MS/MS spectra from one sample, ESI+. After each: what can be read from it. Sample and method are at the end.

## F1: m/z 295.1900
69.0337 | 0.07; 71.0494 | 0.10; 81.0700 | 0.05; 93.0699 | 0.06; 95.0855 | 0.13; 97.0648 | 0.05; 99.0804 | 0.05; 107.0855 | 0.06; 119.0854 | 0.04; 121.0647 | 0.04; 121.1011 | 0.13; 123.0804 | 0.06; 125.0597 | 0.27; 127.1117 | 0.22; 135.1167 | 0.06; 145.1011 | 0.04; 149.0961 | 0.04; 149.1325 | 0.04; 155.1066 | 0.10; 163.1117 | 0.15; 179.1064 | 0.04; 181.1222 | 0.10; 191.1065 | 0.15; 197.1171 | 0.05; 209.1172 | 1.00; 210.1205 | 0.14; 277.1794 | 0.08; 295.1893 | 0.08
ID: C17H27O4+; most likely C17H26O4 as [M+H]+. No structure assigned. Estimated probability 0.88. tR 2.8 min.
Assigned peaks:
- 295.1893 = precursor
- 277.1794 = C17H25O3+ (H2O lost)
- 209.1172 = C12H17O3+ (C5H10O lost)
- 197.1171 = C11H17O3+ (C6H10O lost)
- 191.1065 = C12H15O2+
- 181.1222 = C11H17O2+
- 179.1064 = C11H15O2+
- 163.1117 = C11H15O+
- 155.1066 = C9H15O2+
- 149.1325 = C11H17+
- 145.1011 = C11H13+
- 135.1167 = C10H15+
- 127.1117 = C8H15O+
- 125.0597 = C7H9O2+
- 123.0804 = C8H11O+
- 121.0647 = C8H9O+
- 119.0854 = C9H11+
- 107.0855 = C8H11+
- 99.0804 = C6H11O+
- 97.0648 = C6H9O+
- 95.0855 = C7H11+
- 93.0699 = C7H9+
- 81.0700 = C6H9+
- 71.0494 = C4H7O+
- 69.0337 = C4H5O+

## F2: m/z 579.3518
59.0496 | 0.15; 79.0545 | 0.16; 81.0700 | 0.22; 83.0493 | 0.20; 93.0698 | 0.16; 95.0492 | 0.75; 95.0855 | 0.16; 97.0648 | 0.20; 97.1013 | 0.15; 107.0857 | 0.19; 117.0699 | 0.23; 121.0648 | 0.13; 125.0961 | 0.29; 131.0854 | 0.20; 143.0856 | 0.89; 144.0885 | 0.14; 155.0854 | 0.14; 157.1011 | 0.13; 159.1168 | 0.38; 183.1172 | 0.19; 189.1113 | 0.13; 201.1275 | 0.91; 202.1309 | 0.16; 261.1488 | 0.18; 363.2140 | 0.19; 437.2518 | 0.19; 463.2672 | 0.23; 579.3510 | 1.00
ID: Candidate ion formulas, none certain: C32H51O9+, score 0.56. If C32H51O9+: fragments: 463.2672 C26H39O7+, 437.2518 C24H37O7+, 261.1488 C16H21O3+, 201.1275 C14H17O+, 189.1113 C9H17O4+, 183.1172 C14H15+, 159.1168 C12H15+, 157.1011 C12H13+, 155.0854 C12H11+, 143.0856 C11H11+, 131.0854 C10H11+, 125.0961 C8H13O+, 121.0648 C8H9O+, 117.0699 C9H9+, 107.0857 C8H11+, 97.1013 C7H13+, 97.0648 C6H9O+, 95.0855 C7H11+, 95.0492 C6H7O+, 93.0698 C7H9+, 83.0493 C5H7O+, 81.0700 C6H9+, 79.0545 C6H7+, 59.0496 C3H7O+. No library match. tR 3.2 min.

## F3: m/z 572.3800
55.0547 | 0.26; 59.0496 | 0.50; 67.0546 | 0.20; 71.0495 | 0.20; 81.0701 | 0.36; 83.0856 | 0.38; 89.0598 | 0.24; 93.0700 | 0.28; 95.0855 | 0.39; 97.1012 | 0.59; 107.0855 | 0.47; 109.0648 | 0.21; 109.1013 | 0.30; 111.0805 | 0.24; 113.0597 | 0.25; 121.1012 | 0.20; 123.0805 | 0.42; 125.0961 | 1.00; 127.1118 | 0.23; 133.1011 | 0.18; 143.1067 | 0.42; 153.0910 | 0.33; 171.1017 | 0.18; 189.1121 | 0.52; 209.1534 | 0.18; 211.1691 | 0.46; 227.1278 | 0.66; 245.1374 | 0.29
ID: C30H54NO9+; most likely C30H50O9 as [M+NH4]+. No structure assigned. A better scan would help confirm this. Estimated probability 0.73. tR 3.5 min.
Assigned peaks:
- 245.1374 = C12H21O5+
- 227.1278 = C12H19O4+
- 211.1691 = C13H23O2+
- 209.1534 = C13H21O2+
- 189.1121 = C9H17O4+
- 171.1017 = C9H15O3+
- 153.0910 = C9H13O2+
- 143.1067 = C8H15O2+
- 133.1011 = C10H13+
- 127.1118 = C8H15O+
- 125.0961 = C8H13O+
- 123.0805 = C8H11O+
- 113.0597 = C6H9O2+
- 111.0805 = C7H11O+
- 109.1013 = C8H13+
- 109.0648 = C7H9O+
- 107.0855 = C8H11+
- 97.1012 = C7H13+
- 95.0855 = C7H11+
- 93.0700 = C7H9+
- 89.0598 = C4H9O2+
- 83.0856 = C6H11+
- 81.0701 = C6H9+
- 71.0495 = C4H7O+
- 67.0546 = C5H7+
- 59.0496 = C3H7O+
- 55.0547 = C4H7+

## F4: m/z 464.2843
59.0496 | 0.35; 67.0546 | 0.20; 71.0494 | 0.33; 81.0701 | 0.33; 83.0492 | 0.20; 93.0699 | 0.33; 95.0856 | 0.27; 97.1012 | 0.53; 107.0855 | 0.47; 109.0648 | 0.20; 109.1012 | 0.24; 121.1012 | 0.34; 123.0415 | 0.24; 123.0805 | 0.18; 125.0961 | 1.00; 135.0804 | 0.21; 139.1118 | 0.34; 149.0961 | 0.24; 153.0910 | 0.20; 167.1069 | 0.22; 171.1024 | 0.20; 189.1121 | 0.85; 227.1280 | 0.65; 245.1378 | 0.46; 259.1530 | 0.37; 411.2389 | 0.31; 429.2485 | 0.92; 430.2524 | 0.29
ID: Tentative composition C22H42NO9+. tR 3.0 min.
Assigned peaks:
- 429.2485 = C22H37O8+ (H2O + NH3 lost)
- 411.2389 = C22H35O7+ (2 H2O + NH3 lost)
- 259.1530 = C13H23O5+
- 245.1378 = C12H21O5+
- 227.1280 = C12H19O4+
- 189.1121 = C9H17O4+
- 171.1024 = C9H15O3+
- 167.1069 = C10H15O2+
- 153.0910 = C9H13O2+
- 149.0961 = C10H13O+
- 139.1118 = C9H15O+
- 135.0804 = C9H11O+
- 125.0961 = C8H13O+
- 123.0805 = C8H11O+
- 109.1012 = C8H13+
- 109.0648 = C7H9O+
- 107.0855 = C8H11+
- 97.1012 = C7H13+
- 95.0856 = C7H11+
- 93.0699 = C7H9+
- 83.0492 = C5H7O+
- 81.0701 = C6H9+
- 71.0494 = C4H7O+
- 67.0546 = C5H7+
- 59.0496 = C3H7O+

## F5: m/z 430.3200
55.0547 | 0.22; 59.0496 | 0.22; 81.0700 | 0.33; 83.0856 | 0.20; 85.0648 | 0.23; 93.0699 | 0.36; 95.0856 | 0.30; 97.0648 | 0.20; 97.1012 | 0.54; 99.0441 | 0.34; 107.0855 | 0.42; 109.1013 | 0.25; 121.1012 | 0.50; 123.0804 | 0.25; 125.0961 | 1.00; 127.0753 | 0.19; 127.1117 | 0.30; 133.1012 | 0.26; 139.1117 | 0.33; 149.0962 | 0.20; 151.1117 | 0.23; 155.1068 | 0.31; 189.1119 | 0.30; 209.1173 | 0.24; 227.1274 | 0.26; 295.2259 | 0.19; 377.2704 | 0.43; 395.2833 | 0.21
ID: Mass differences fit H2O + NH3 to 395.2833. Low-mass fragments fit 133.1012 C10H13+, 109.1013 C8H13+, 107.0855 C8H11+, 97.1012 C7H13+, 95.0856 C7H11+, 93.0699 C7H9+, 83.0856 C6H11+, 81.0700 C6H9+, 59.0496 C3H7O+, 55.0547 C4H7+. No formula scored well. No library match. tR 3.2 min.

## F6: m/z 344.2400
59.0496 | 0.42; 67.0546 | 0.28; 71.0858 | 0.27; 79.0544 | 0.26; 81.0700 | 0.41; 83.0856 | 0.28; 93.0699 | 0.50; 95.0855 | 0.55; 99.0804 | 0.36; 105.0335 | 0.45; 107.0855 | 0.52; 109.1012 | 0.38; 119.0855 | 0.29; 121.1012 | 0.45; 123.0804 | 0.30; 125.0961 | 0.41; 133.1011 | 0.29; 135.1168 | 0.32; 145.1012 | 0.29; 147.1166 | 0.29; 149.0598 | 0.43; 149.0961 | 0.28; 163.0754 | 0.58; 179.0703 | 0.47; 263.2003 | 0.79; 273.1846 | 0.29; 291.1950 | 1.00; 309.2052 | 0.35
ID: Low-mass fragments fit 147.1166 C11H15+, 145.1012 C11H13+, 135.1168 C10H15+, 133.1011 C10H13+, 119.0855 C9H11+, 109.1012 C8H13+, 107.0855 C8H11+, 95.0855 C7H11+, 93.0699 C7H9+, 83.0856 C6H11+, 81.0700 C6H9+, 79.0544 C6H7+, 71.0858 C5H11+, 67.0546 C5H7+, 59.0496 C3H7O+. No formula scored well. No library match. tR 3.2 min.

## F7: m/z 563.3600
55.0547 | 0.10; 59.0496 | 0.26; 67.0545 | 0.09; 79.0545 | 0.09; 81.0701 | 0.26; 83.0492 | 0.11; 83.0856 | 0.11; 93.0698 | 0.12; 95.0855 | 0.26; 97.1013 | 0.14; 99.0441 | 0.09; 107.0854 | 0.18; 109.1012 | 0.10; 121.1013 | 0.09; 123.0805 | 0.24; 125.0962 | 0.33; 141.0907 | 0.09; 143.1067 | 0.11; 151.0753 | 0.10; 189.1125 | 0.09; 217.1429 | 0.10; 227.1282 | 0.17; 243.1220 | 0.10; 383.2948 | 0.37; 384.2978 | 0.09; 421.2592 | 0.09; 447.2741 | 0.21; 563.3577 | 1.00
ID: Mass differences fit C6H12O6 to 383.2948. Low-mass fragments fit 109.1012 C8H13+, 107.0854 C8H11+, 97.1013 C7H13+, 95.0855 C7H11+, 93.0698 C7H9+, 83.0856 C6H11+, 81.0701 C6H9+, 79.0545 C6H7+, 67.0545 C5H7+, 59.0496 C3H7O+, 55.0547 C4H7+. Candidate ion formulas, none certain: C32H51O8+, score 0.14. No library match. tR 3.4 min.

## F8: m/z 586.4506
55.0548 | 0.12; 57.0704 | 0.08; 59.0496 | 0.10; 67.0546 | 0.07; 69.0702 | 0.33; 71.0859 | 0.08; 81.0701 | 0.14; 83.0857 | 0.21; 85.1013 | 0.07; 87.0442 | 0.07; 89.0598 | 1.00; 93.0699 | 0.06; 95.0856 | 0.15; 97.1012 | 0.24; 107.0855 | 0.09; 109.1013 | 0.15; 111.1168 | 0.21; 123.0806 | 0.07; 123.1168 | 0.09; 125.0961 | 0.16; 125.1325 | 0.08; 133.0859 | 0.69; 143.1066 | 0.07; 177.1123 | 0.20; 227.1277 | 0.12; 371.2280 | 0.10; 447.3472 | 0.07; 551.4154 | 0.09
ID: [M+NH4]+ of C29H60O10; a weak lead is CCCCCCCCCCCOCCOCCOCCOCCOCCOCCOCCOCCOCCO or something close to it. Estimated probability 0.52. tR 3.5 min.
Possible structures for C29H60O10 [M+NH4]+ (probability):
- CCCCCCCCCCCC(O)COCCOCCOCCOCCOCCOCCOCCOCCO (in silico), p=11%
- CCCCCCCCCCCOCCOCCOCCOCCOCCOCCOCCOCCOCCO, p=5%
- none of these, p=84%
Assigned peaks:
- 551.4154 = C29H59O9+ (H2O + NH3 lost)
- 371.2280 = C16H35O9+
- 227.1277 = C12H19O4+
- 177.1123 = C8H17O4+
- 143.1066 = C8H15O2+
- 133.0859 = C6H13O3+
- 125.1325 = C9H17+
- 125.0961 = C8H13O+
- 123.1168 = C9H15+
- 123.0806 = C8H11O+
- 111.1168 = C8H15+
- 109.1013 = C8H13+
- 107.0855 = C8H11+
- 97.1012 = C7H13+
- 95.0856 = C7H11+
- 93.0699 = C7H9+
- 89.0598 = C4H9O2+
- 87.0442 = C4H7O2+
- 85.1013 = C6H13+
- 83.0857 = C6H11+
- 81.0701 = C6H9+
- 71.0859 = C5H11+
- 69.0702 = C5H9+
- 67.0546 = C5H7+
- 59.0496 = C3H7O+
- 57.0704 = C4H9+
- 55.0548 = C4H7+

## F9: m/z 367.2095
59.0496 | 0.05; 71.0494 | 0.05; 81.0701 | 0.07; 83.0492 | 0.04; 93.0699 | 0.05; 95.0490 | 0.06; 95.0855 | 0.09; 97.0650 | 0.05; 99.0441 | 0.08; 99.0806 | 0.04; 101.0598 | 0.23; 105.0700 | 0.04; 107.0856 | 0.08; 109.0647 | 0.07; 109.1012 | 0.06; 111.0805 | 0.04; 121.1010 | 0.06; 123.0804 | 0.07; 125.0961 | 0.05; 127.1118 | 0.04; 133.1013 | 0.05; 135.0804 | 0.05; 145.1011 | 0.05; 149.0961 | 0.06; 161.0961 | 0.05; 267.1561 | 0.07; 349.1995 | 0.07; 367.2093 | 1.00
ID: Tentative composition C20H31O6+. Estimated probability 0.67. tR 2.9 min.
Assigned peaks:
- 367.2093 = precursor
- 349.1995 = C20H29O5+ (H2O lost)
- 161.0961 = C11H13O+
- 149.0961 = C10H13O+
- 145.1011 = C11H13+
- 135.0804 = C9H11O+
- 133.1013 = C10H13+
- 127.1118 = C8H15O+
- 125.0961 = C8H13O+
- 123.0804 = C8H11O+
- 111.0805 = C7H11O+
- 109.1012 = C8H13+
- 109.0647 = C7H9O+
- 107.0856 = C8H11+
- 105.0700 = C8H9+
- 101.0598 = C5H9O2+
- 99.0806 = C6H11O+
- 99.0441 = C5H7O2+
- 97.0650 = C6H9O+
- 95.0855 = C7H11+
- 95.0490 = C6H7O+
- 93.0699 = C7H9+
- 83.0492 = C5H7O+
- 81.0701 = C6H9+
- 71.0494 = C4H7O+
- 59.0496 = C3H7O+

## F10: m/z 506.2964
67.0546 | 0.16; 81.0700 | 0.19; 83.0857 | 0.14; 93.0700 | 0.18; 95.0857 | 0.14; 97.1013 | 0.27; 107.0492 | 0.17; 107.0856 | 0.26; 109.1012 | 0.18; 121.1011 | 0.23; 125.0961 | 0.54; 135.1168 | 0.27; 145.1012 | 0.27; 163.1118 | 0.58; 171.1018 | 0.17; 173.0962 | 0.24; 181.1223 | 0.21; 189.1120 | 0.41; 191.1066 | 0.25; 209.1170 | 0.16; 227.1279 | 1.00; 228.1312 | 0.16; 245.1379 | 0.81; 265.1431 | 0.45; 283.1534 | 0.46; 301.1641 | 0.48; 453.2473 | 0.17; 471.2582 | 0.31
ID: Tentative composition C24H44NO10+. Estimated probability 0.81. tR 3.0 min.
Assigned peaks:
- 471.2582 = C24H39O9+ (H2O + NH3 lost)
- 453.2473 = C24H37O8+ (2 H2O + NH3 lost)
- 301.1641 = C15H25O6+
- 283.1534 = C15H23O5+
- 265.1431 = C15H21O4+
- 245.1379 = C12H21O5+
- 227.1279 = C12H19O4+
- 209.1170 = C12H17O3+
- 191.1066 = C12H15O2+
- 189.1120 = C9H17O4+
- 181.1223 = C11H17O2+
- 173.0962 = C12H13O+
- 171.1018 = C9H15O3+
- 163.1118 = C11H15O+
- 145.1012 = C11H13+
- 135.1168 = C10H15+
- 125.0961 = C8H13O+
- 109.1012 = C8H13+
- 107.0856 = C8H11+
- 107.0492 = C7H7O+
- 97.1013 = C7H13+
- 95.0857 = C7H11+
- 93.0700 = C7H9+
- 83.0857 = C6H11+
- 81.0700 = C6H9+
- 67.0546 = C5H7+

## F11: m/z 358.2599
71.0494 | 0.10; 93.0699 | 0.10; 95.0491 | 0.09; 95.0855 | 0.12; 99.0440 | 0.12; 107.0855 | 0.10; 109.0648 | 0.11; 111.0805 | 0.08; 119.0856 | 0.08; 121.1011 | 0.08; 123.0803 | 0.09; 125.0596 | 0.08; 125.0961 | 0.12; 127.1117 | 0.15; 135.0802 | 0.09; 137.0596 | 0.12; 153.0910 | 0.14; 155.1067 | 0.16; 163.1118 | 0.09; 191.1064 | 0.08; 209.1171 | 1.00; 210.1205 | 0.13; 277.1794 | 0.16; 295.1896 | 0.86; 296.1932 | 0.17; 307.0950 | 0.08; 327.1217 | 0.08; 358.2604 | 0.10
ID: Tentative composition C19H36NO5+. Estimated probability 0.64. tR 2.7 min.
Assigned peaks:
- 358.2604 = precursor
- 295.1896 = C17H27O4+ (C2H9NO lost)
- 277.1794 = C17H25O3+ (C2H11NO2 lost)
- 191.1064 = C12H15O2+
- 163.1118 = C11H15O+
- 155.1067 = C9H15O2+
- 153.0910 = C9H13O2+
- 137.0596 = C8H9O2+
- 135.0802 = C9H11O+
- 127.1117 = C8H15O+
- 125.0961 = C8H13O+
- 125.0596 = C7H9O2+
- 123.0803 = C8H11O+
- 119.0856 = C9H11+
- 111.0805 = C7H11O+
- 109.0648 = C7H9O+
- 107.0855 = C8H11+
- 99.0440 = C5H7O2+
- 95.0855 = C7H11+
- 95.0491 = C6H7O+
- 93.0699 = C7H9+
- 71.0494 = C4H7O+

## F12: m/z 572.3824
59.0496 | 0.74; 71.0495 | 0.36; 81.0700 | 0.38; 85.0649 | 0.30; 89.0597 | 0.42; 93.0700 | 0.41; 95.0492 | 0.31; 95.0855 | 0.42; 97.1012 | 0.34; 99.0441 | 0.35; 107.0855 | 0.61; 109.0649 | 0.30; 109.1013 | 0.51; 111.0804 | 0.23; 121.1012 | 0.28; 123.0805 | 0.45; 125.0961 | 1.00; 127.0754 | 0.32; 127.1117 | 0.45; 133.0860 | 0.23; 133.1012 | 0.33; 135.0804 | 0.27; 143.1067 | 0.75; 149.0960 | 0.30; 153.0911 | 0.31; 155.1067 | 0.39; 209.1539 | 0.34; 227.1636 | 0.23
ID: Tentative composition C30H54NO9+. This spectrum alone may not be enough to confirm it. Estimated probability 0.53. tR 3.2 min.
Assigned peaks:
- 227.1636 = C13H23O3+
- 209.1539 = C13H21O2+
- 155.1067 = C9H15O2+
- 153.0911 = C9H13O2+
- 149.0960 = C10H13O+
- 143.1067 = C8H15O2+
- 135.0804 = C9H11O+
- 133.1012 = C10H13+
- 133.0860 = C6H13O3+
- 127.1117 = C8H15O+
- 127.0754 = C7H11O2+
- 125.0961 = C8H13O+
- 123.0805 = C8H11O+
- 111.0804 = C7H11O+
- 109.1013 = C8H13+
- 109.0649 = C7H9O+
- 107.0855 = C8H11+
- 99.0441 = C5H7O2+
- 97.1012 = C7H13+
- 95.0855 = C7H11+
- 95.0492 = C6H7O+
- 93.0700 = C7H9+
- 89.0597 = C4H9O2+
- 85.0649 = C5H9O+
- 81.0700 = C6H9+
- 71.0495 = C4H7O+
- 59.0496 = C3H7O+

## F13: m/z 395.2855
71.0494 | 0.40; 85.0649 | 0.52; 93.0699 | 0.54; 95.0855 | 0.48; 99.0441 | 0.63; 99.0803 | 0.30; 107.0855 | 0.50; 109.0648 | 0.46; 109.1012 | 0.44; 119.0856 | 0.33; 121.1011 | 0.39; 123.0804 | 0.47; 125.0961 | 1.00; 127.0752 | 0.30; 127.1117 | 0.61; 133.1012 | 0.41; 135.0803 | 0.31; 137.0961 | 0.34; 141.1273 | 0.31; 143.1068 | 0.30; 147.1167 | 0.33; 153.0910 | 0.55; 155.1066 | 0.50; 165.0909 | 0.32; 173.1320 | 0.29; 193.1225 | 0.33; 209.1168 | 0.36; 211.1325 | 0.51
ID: Low-mass fragments fit 173.1320 C13H17+, 147.1167 C11H15+, 133.1012 C10H13+, 119.0856 C9H11+, 109.1012 C8H13+, 107.0855 C8H11+, 95.0855 C7H11+, 93.0699 C7H9+, 71.0494 C4H7O+. No formula scored well. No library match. tR 2.9 min.

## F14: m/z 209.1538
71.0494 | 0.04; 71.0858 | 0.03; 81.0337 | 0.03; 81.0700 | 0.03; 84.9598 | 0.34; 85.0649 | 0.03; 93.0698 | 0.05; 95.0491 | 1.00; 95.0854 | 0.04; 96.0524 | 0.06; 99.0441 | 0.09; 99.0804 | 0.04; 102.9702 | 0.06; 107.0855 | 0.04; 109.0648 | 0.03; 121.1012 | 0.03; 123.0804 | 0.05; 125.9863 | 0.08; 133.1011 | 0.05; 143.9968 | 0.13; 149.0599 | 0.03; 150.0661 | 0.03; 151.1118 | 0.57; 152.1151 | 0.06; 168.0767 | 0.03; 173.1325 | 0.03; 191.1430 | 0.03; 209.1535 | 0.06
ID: C13H21O2+; most likely C13H20O2 as [M+H]+. No structure assigned. Estimated probability 0.82. tR 3.3 min.
Assigned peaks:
- 209.1535 = precursor
- 151.1118 = C10H15O+ (C3H6O lost)
- 133.1011 = C10H13+ (C3H8O2 lost)
- 123.0804 = C8H11O+ (C5H10O lost)
- 107.0855 = C8H11+
- 99.0441 = C5H7O2+
- 95.0491 = C6H7O+
- 93.0698 = C7H9+
- 71.0494 = C4H7O+

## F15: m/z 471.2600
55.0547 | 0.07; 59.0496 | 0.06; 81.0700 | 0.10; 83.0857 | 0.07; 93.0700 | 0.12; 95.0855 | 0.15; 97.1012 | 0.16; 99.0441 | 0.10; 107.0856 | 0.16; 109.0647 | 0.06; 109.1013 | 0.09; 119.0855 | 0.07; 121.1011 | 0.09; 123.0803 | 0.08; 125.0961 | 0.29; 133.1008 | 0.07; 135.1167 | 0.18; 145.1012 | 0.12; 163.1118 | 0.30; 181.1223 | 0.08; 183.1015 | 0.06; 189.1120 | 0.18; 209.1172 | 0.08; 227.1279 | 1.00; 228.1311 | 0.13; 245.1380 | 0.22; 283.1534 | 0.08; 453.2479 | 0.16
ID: C24H39O9+; most likely C24H38O9 as [M+H]+. No structure assigned. Estimated probability 0.83. tR 3.4 min.
Assigned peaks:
- 453.2479 = C24H37O8+ (H2O lost)
- 283.1534 = C15H23O5+
- 245.1380 = C12H21O5+
- 227.1279 = C12H19O4+
- 209.1172 = C12H17O3+
- 189.1120 = C9H17O4+
- 183.1015 = C10H15O3+
- 181.1223 = C11H17O2+
- 163.1118 = C11H15O+
- 145.1012 = C11H13+
- 135.1167 = C10H15+
- 133.1008 = C10H13+
- 125.0961 = C8H13O+
- 123.0803 = C8H11O+
- 119.0855 = C9H11+
- 109.1013 = C8H13+
- 109.0647 = C7H9O+
- 107.0856 = C8H11+
- 99.0441 = C5H7O2+
- 97.1012 = C7H13+
- 95.0855 = C7H11+
- 93.0700 = C7H9+
- 83.0857 = C6H11+
- 81.0700 = C6H9+
- 59.0496 = C3H7O+
- 55.0547 = C4H7+

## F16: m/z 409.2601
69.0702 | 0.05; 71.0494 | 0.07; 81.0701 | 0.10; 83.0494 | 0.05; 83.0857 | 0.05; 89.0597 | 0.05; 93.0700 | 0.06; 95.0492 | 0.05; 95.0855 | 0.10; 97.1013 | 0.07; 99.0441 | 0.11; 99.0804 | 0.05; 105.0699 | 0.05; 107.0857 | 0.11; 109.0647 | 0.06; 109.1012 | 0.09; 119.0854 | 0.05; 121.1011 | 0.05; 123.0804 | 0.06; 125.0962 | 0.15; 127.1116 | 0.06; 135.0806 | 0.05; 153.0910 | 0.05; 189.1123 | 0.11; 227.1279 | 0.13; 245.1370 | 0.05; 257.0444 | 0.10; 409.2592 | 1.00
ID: Low-mass fragments fit 119.0854 C9H11+, 109.1012 C8H13+, 107.0857 C8H11+, 105.0699 C8H9+, 97.1013 C7H13+, 95.0855 C7H11+, 93.0700 C7H9+, 89.0597 C4H9O2+, 83.0857 C6H11+, 83.0494 C5H7O+, 81.0701 C6H9+, 71.0494 C4H7O+, 69.0702 C5H9+. Possible markers: 89.0597 (polyethylene glycol unit). Candidate ion formulas, none certain: C23H37O6+, score 0.19. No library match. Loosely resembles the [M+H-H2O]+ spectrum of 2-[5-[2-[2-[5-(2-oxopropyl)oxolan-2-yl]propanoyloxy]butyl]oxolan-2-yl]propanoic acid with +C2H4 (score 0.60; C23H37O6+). tR 3.3 min.

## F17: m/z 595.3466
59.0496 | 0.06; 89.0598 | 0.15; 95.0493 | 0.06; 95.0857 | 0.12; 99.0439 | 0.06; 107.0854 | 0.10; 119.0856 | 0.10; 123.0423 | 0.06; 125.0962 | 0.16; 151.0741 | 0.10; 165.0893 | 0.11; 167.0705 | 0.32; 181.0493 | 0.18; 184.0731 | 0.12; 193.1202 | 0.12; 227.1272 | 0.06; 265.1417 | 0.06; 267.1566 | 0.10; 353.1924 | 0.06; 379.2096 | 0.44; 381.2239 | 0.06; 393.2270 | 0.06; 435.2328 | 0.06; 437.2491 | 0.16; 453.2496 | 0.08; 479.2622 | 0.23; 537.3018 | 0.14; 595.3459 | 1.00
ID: Tentative composition C30H52NaO10+. A better scan would help confirm this. Estimated probability 0.62. tR 2.9 min.
Assigned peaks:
- 595.3459 = precursor
- 537.3018 = C27H46NaO9+ (C3H6O lost)
- 479.2622 = C24H40NaO8+
- 453.2496 = C24H37O8+
- 437.2491 = C22H38NaO7+
- 435.2328 = C22H36NaO7+
- 381.2239 = C19H34NaO6+
- 353.1924 = C17H30NaO6+
- 267.1566 = C13H24NaO4+
- 265.1417 = C13H22NaO4+
- 227.1272 = C12H19O4+
- 193.1202 = C10H18NaO2+
- 184.0731 = C9H12O4+•
- 181.0493 = C9H9O4+
- 167.0705 = C9H11O3+
- 165.0893 = C8H14NaO2+
- 125.0962 = C8H13O+
- 123.0423 = C5H8NaO2+
- 119.0856 = C9H11+
- 107.0854 = C8H11+
- 99.0439 = C5H7O2+
- 95.0857 = C7H11+
- 95.0493 = C6H7O+
- 89.0598 = C4H9O2+
- 59.0496 = C3H7O+

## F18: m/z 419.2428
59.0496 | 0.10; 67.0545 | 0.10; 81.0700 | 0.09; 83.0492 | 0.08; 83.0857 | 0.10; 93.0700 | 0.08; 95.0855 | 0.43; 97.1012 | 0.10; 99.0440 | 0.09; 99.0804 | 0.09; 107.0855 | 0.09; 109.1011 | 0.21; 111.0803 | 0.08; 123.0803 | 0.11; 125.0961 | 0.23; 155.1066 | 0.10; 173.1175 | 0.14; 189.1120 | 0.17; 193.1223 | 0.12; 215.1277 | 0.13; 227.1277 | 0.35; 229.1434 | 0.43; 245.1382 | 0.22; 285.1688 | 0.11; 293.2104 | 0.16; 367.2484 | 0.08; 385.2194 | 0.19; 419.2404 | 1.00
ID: Candidate ion formulas, none certain: C24H35O6+, score 0.61. Top candidate: [M+H]+ of C24H34O6. If C24H35O6+: assigned ions: 293.2104 C18H29O3+, 285.1688 C15H25O5+, 245.1382 C12H21O5+, 229.1434 C12H21O4+, 227.1277 C12H19O4+, 215.1277 C11H19O4+, 193.1223 C12H17O2+, 189.1120 C9H17O4+, 173.1175 C9H17O3+, 155.1066 C9H15O2+, 125.0961 C8H13O+, 123.0803 C8H11O+, 111.0803 C7H11O+, 109.1011 C8H13+, 107.0855 C8H11+, 99.0804 C6H11O+, 99.0440 C5H7O2+, 97.1012 C7H13+, 95.0855 C7H11+, 93.0700 C7H9+, 83.0857 C6H11+, 83.0492 C5H7O+, 81.0700 C6H9+, 67.0545 C5H7+, 59.0496 C3H7O+. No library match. tR 3.0 min.

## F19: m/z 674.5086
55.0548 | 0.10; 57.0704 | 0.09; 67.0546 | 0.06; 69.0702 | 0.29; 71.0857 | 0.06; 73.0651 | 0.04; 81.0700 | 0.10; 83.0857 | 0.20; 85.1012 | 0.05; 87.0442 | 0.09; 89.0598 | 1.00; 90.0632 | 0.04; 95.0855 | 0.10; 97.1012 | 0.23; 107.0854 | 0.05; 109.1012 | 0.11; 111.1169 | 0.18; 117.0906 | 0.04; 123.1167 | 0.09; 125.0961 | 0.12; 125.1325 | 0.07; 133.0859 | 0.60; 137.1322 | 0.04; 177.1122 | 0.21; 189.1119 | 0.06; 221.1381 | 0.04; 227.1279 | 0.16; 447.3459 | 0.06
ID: [M+NH4]+ of C33H68O12; a weak lead is CCCCCCCCCCCOCCOCCOCCOCCOCCOCCOCCOCCOCCOCCOCCO or something close to it. Estimated probability 0.52. tR 3.5 min.
Assigned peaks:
- 227.1279 = C12H19O4+
- 189.1119 = C9H17O4+
- 177.1122 = C8H17O4+
- 137.1322 = C10H17+
- 133.0859 = C6H13O3+
- 125.1325 = C9H17+
- 125.0961 = C8H13O+
- 123.1167 = C9H15+
- 111.1169 = C8H15+
- 109.1012 = C8H13+
- 107.0854 = C8H11+
- 97.1012 = C7H13+
- 95.0855 = C7H11+
- 89.0598 = C4H9O2+
- 87.0442 = C4H7O2+
- 85.1012 = C6H13+
- 83.0857 = C6H11+
- 81.0700 = C6H9+
- 73.0651 = C4H9O+
- 71.0857 = C5H11+
- 69.0702 = C5H9+
- 67.0546 = C5H7+
- 57.0704 = C4H9+
- 55.0548 = C4H7+

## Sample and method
Species: Homo sapiens
MS platform: Q Exactive
Study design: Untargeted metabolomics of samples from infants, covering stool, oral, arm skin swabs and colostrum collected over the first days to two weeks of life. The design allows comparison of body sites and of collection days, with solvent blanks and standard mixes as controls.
Time: day 6
Method: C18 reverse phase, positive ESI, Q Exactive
Extract: ethanol-water (9:1)
Material: arm skin swab
